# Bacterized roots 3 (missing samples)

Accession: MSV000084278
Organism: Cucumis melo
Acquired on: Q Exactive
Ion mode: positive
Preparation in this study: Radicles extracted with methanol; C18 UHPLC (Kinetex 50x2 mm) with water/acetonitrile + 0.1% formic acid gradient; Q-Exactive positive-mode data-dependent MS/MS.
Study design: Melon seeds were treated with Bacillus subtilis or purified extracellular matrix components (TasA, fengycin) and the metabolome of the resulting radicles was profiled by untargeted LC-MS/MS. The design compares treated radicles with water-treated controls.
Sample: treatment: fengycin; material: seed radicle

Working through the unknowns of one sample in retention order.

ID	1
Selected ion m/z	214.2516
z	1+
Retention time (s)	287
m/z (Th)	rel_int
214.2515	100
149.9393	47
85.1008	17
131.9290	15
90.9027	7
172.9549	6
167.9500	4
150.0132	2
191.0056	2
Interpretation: Ion formula probably C14H32N+.

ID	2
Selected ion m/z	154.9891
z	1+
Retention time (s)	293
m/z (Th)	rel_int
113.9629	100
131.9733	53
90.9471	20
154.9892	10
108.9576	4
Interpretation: Reads as inorganic or metal-containing ion.

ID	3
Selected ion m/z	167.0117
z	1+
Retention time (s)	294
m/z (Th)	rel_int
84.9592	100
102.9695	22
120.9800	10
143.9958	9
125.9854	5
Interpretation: Reads as inorganic or metal-containing ion.

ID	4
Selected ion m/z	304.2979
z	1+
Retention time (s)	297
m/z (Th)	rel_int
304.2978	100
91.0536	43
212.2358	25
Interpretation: [M]+ of C21H38N: Benzododecinium, CCCCCCCCCCCC[N+](C)(C)Cc1ccccc1, or an isomer much like it. Likely class: Benzene and substituted derivatives.
Chance of each structure for C21H38N [M]+: 0.97 Benzododecinium, CCCCCCCCCCCC[N+](C)(C)Cc1ccccc1 | 0.03 something else
Assigned peaks: m/z 304.2978 C21H38N+ (precursor) | m/z 212.2358 C14H30N+ loss of C7H8 | m/z 91.0536 C7H7+

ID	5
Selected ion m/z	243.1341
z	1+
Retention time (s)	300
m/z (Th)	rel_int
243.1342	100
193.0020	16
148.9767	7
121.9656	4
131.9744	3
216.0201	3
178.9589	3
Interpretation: The ion is C14H20NaO2+. This ion alone may not settle the call.

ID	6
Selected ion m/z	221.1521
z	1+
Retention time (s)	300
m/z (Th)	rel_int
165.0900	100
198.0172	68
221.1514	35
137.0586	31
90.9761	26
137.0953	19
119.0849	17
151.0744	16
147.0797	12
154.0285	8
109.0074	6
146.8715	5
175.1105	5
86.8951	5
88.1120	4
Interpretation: Tentatively 2,6-Di-tert-butyl-1,4-benzoquinone, CC(C)(C)C1=CC(=O)C=C(C(C)(C)C)C1=O (C14H20O2, [M+H]+).
Chance of each structure for C14H20O2 [M+H]+: 0.60 2,6-Di-tert-butyl-1,4-benzoquinone, CC(C)(C)C1=CC(=O)C=C(C(C)(C)C)C1=O | 0.07 CC(C)(C)C1=CC(=O)C(C(C)(C)C)=CC1=O | 0.06 2,2,5,7,8-Pentamethyl-6-chromanol, Cc1c(C)c2c(c(C)c1O)CCC(C)(C)O2 | 0.04 2,6-di(butan-2-yl)cyclohexa-2,5-diene-1,4-dione, CCC(C)C1=CC(=O)C=C(C(C)CC)C1=O | 0.23 something else
Assigned peaks: m/z 221.1514 C14H21O2+ (precursor) | m/z 175.1105 C12H15O+ loss of C2H6O | m/z 165.0900 C10H13O2+ loss of C4H8 | m/z 151.0744 C9H11O2+ loss of C5H10 | m/z 147.0797 C10H11O+ loss of C4H10O | m/z 137.0953 C9H13O+ loss of C5H8O | m/z 137.0586 C8H9O2+ loss of C6H12 | m/z 119.0849 C9H11+ loss of C5H10O2

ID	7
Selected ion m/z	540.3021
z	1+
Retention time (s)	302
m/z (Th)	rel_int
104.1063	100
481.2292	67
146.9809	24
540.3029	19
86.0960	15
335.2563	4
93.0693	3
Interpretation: Likely formula C26H48NO7P ([M+Na]+, ion C26H48NNaO7P+).
Assigned peaks: m/z 540.3029 C26H48NNaO7P+ (precursor) | m/z 481.2292 C23H39NaO7P+ loss of C3H9N | m/z 335.2563 C21H35O3+ | m/z 146.9809 C2H5NaO4P+ | m/z 104.1063 C5H14NO+ | m/z 86.0960 C5H12N+

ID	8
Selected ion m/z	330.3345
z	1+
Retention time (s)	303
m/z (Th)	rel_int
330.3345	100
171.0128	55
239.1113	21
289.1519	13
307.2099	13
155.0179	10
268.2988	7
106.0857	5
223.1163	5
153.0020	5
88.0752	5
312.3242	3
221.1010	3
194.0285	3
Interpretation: Ion formula probably C20H44NO2+. This spectrum alone may not be enough to confirm it. Some main peaks are unassigned, so the spectrum may be mixed.
